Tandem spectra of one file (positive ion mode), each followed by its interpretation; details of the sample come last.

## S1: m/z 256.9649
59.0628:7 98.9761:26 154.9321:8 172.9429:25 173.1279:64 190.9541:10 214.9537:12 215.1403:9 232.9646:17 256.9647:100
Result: Reads as inorganic or metal-containing ion. (p = 0.80). Retention 0.2 min.

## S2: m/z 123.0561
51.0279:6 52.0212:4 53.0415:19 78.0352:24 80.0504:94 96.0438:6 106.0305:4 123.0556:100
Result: Mass differences fit HNCO to 80.0504, CH3NO to 78.0352. Fragments with one fitting formula: 80.0504 C5H6N+. Retention 0.4 min.

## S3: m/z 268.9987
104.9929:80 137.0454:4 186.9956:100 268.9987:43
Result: Likely salt cluster ion: C6H9O6Na4+. (p = 0.97). Retention 0.4 min.

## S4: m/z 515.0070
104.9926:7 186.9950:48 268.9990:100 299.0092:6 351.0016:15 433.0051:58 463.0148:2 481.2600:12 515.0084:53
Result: Likely salt cluster ion: C12H18O12Na7+. (p = 0.92). Retention 0.4 min.

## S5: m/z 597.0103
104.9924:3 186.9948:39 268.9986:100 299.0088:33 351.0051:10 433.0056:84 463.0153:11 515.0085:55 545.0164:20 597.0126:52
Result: Likely salt cluster ion: C14H21O14Na8+. (p = 0.87). Retention 0.4 min.

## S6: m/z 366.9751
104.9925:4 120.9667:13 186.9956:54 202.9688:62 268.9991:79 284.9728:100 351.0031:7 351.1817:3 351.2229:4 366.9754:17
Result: Reads as inorganic or metal-containing ion. (p = 0.80). Retention 0.4 min.

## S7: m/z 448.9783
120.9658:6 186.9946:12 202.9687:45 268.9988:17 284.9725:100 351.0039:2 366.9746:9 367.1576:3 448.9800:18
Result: Reads as inorganic or metal-containing ion. (p = 0.80). Retention 0.4 min.

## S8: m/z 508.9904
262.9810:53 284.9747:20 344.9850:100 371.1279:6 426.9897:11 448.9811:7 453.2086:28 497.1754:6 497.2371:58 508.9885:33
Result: Reads as inorganic or metal-containing ion. A better scan would help confirm this. (p = 0.77). Retention 0.4 min.

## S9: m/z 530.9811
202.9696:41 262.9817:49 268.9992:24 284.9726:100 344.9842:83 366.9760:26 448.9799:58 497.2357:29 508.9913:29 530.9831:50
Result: Reads as inorganic or metal-containing ion. (p = 0.80). Retention 0.4 min.

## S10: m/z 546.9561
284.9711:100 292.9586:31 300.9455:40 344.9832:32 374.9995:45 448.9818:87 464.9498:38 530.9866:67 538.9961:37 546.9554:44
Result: Reads as inorganic or metal-containing ion. A better scan would help confirm this. (p = 0.65). Retention 0.4 min.

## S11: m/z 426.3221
262.9829:3 337.2517:5[C24H33O+ loss of H11NO4] 344.9843:5 345.2108:3 355.2639:81[C24H35O2+ loss of H9NO3] 373.2751:46[C24H37O3+ loss of 2 H2O + NH3] 391.2856:6[C24H39O4+ loss of H2O + NH3] 409.1628:100 409.2783:3 426.3219:31[precursor]
Result: Composition C24H44NO5+; not identified further. (p = 0.97). Retention 0.5 min.

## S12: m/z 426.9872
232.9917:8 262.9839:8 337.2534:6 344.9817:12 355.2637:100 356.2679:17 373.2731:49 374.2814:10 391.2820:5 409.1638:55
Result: Reads as inorganic or metal-containing ion. A better scan would help confirm this. (p = 0.74). Retention 0.5 min.

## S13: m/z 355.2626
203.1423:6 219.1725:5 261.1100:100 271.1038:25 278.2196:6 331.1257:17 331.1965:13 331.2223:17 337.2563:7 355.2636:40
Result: Ion formula probably C24H35O2+. This ion alone may not settle the call. Much of the strong signal is not assigned to this ion. Retention 0.5 min.

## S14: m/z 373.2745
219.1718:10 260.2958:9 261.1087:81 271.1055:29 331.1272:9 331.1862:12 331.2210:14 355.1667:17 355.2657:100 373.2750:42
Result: C24H37O3+; most likely C24H36O3 as [M+H]+. No structure assigned. Retention 0.5 min.

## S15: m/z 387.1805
105.0704:100[C8H9+] 121.0640:9[C8H9O+] 261.1106:8 267.1213:5[C14H19O5+] 271.1024:4 281.0994:4 355.2637:16 373.2009:4 373.2755:5 387.1803:74[precursor]
Result: C22H27O6+; most likely C22H26O6 as [M+H]+. No structure assigned. A better scan would help confirm this. (p = 0.71). Retention 0.5 min.
Chance of each structure for C22H26O6 [M+H]+: Cc1ccc(C2OC3COC(c4ccc(C)cc4)OC3C(C(O)CO)O2)cc1, p=0.34 | Cc1cccc(C2OC3COC(c4cccc(C)c4)OC3C(C(O)CO)O2)c1, p=0.03 | something else, p=0.63

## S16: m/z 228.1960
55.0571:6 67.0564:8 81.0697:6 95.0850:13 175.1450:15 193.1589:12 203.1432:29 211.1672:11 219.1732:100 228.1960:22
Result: Ion formula probably C13H26NO2+. Much of the strong signal is not assigned to this ion. Retention 0.5 min.

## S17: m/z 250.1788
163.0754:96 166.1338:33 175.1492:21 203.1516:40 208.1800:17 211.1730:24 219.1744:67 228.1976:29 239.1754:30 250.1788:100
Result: Ion formula probably C15H24NO2+. Retention 0.5 min.

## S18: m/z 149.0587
50.0207:2 51.0269:6 53.0424:19 55.0225:1 65.0405:4 77.0402:7 81.0349:2 105.0337:40[C7H5O+ loss of C2H4O] 121.0279:1 149.0592:100[precursor]
Result: Tentatively 2-Hydroxyethyl benzoate, O=C(OCCO)c1ccccc1 (C9H10O3, [M+H-H2O]+). (p = 0.54). Retention 0.6 min.
Chance of each structure: 2-Hydroxyethyl benzoate, O=C(OCCO)c1ccccc1 as [M+H-H2O]+, p=0.54 | Vinyl benzoate, C=COC(=O)c1ccccc1 as [M+H]+, p=0.08 | something else, p=0.38

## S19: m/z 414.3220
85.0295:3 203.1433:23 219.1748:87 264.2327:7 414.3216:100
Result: Ranked ion formulas (unconfirmed): C23H44NO5+ 0.58. If right, neutral C23H43NO5, [M+H]+. Under C23H44NO5+: peaks explained: 264.2327 C17H30NO+, 219.1748 C15H23O+, 203.1433 C14H19O+. Retention 0.8 min.

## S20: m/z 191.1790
53.0441:11 55.0577:11 83.0893:14 91.0550:14[C7H7+] 93.0705:13[C7H9+ loss of C7H14] 107.0857:15[C8H11+ loss of C6H12] 133.1011:22[C10H13+ loss of C4H10] 135.1162:100[C10H15+ loss of C4H8] 149.1305:19 191.1793:94[precursor]
Result: Composition C14H23+; not identified further. A better scan would help confirm this. (p = 0.92). Retention 0.8 min.

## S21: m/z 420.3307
135.1177:18[C10H15+] 151.0955:10 153.1259:8 191.1790:33[C14H23+] 195.1224:60[C8H19O5+] 203.1429:23[C14H19O+] 209.1896:5[C14H25O+] 219.1753:100[C15H23O+] 385.2942:6[C22H41O5+ loss of H2O + NH3] 420.3325:59[precursor]
Result: C22H46NO6+; most likely C22H42O6 as [M+NH4]+. No structure assigned. A better scan would help confirm this. (p = 0.75). Retention 0.8 min.

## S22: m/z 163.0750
50.0188:4 51.0273:12 53.0421:35 55.0223:2 77.0398:8 81.0347:2 91.0530:1 105.0341:73[C7H5O+ loss of C3H6O] 147.0849:3 163.0749:100[precursor]
Result: Ion formula probably C10H11O2+. Possibly formed in the source. (p = 0.64). Retention 0.9 min.

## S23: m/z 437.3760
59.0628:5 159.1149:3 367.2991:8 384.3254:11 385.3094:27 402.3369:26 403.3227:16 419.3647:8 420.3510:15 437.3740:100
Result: Ion formula probably C26H49N2O3+. A better scan would help confirm this. Retention 1.0 min.

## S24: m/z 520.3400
184.0736:73[C5H15NO4P+] 494.3249:12[C24H49NO7P+ loss of C2H2] 502.3299:4[C26H49NO6P+ loss of H2O] 520.3405:100[precursor]
Result: Likely the lipid LPC 18:2 (C26H50NO7P, [M+H]+). (p = 0.72). Retention 1.2 min.

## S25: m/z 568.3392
184.0735:73[C5H15NO4P+] 526.3303:2 544.3396:37 550.3298:5[C30H49NO6P+ loss of H2O] 568.3401:100[precursor]
Result: A weak lead: LPC 22:6, C30H50NO7P, [M+H]+. (p = 0.52). Retention 1.2 min.

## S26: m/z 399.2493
149.0233:100[C8H5O3+] 196.9187:2 199.0743:5 201.0464:6 205.0847:8[C10H14NaO3+] 219.0571:3 279.0955:14 279.1574:3 299.1595:6 399.2503:18[precursor]
Result: C23H36NaO4+; most likely C23H36O4 as [M+Na]+. No structure assigned. (p = 0.83). Retention 1.2 min.
Chance of each structure for C23H36O4 [M+Na]+: 1-O-heptyl 4-O-octyl benzene-1,4-dicarboxylate, CCCCCCCCOC(=O)c1ccc(C(=O)OCCCCCCC)cc1, p=0.09 | 4-O-(2-ethylhexyl) 1-O-heptyl benzene-1,4-dicarboxylate, CCCCCCCOC(=O)c1ccc(C(=O)OCC(CC)CCCC)cc1, p=0.07 | 1-O-hexyl 4-O-nonyl benzene-1,4-dicarboxylate, CCCCCCCCCOC(=O)c1ccc(C(=O)OCCCCCC)cc1, p=0.05 | something else, p=0.79

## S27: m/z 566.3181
146.9817:9[C2H5NaO4P+] 337.2745:9[C21H37O3+] 361.2732:14 372.0591:8 383.2567:6 483.2484:34 502.2923:15 507.2477:35[C25H41NaO7P+ loss of C3H9N] 542.3203:90 566.3206:100[precursor]
Result: Composition C28H50NNaO7P+; not identified further. (p = 0.97). Retention 1.3 min.

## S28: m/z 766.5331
291.2324:3[C19H31O2+] 361.2728:3[C23H37O3+] 372.0586:2 483.2462:3[C21H39O12+] 502.2904:2 507.2471:13 542.3198:10[C24H48NO12+] 566.3203:28[C26H48NO12+] 749.5024:9[C39H73O13+ loss of NH3] 766.5296:100[precursor]
Result: Ion formula probably C39H76NO13+. A better scan would help confirm this. (p = 0.54). Retention 1.3 min.

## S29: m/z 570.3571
184.0732:49[C5H15NO4P+] 413.2697:100[C22H40NO4P+•] 520.3393:18[C26H51NO7P+ loss of C4H2] 526.3307:5[C28H49NO6P+ loss of C2H4O] 544.3387:50[C28H51NO7P+ loss of C2H2] 552.3416:2 554.2884:58 570.3574:65[precursor]
Result: Ion formula probably C30H53NO7P+. A better scan would help confirm this. (p = 0.73). Retention 1.4 min.

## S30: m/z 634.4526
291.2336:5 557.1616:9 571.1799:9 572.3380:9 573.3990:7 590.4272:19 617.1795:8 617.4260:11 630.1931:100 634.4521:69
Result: Composition C33H64NO10+; not identified further. A better scan would help confirm this. Much of the strong signal is not assigned to this ion. Retention 1.4 min.

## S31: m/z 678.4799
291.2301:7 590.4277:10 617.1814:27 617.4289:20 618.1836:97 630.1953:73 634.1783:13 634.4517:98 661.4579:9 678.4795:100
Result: Ion formula probably C35H68NO11+. A better scan would help confirm this. Retention 1.4 min.

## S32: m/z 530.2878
103.0399:3 157.0491:3 184.0731:50[C5H15NO4P+] 203.1786:3 269.2260:3 330.2802:2 389.2685:69[C24H37O4+] 478.3298:6 496.3392:100 530.2883:68[precursor]
Result: Ion formula probably C26H45NO8P+. A better scan would help confirm this. (p = 0.85). Retention 1.4 min.

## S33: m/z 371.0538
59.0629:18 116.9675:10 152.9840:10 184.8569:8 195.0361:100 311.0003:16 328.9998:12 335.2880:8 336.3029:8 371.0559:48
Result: Reads as metal adduct ion. A better scan would help confirm this. (p = 0.72). Retention 1.5 min.

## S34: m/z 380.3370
57.0719:4 71.0882:3 89.0602:4 195.0349:20 195.1221:23[C8H19O5+] 329.0077:4 338.9638:3 363.3111:100[C20H43O5+ loss of NH3] 371.0523:14 380.3381:15[precursor]
Result: [M+NH4]+ of C20H42O5; a weak lead is 3,6,9,12-Tetraoxatetracosan-1-ol, CCCCCCCCCCCCOCCOCCOCCOCCO or something close to it. A better scan would help confirm this. (p = 0.69). Retention 1.5 min.
Chance of each structure for C20H42O5 [M+NH4]+: 3,6,9,12-Tetraoxatetracosan-1-ol, CCCCCCCCCCCCOCCOCCOCCOCCO, p=0.69 | 2-[2-[2-[2-(3-methylundecoxy)ethoxy]ethoxy]ethoxy]ethanol, CCCCCCCCC(C)CCOCCOCCOCCOCCO, p=0.03 | something else, p=0.28

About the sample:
Species: Rattus norvegicus
Preparation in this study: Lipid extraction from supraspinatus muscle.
Setting: left shoulder
Health: rotator cuff tear
Time: 30 days after surgery
Material: supraspinatus muscle
Title: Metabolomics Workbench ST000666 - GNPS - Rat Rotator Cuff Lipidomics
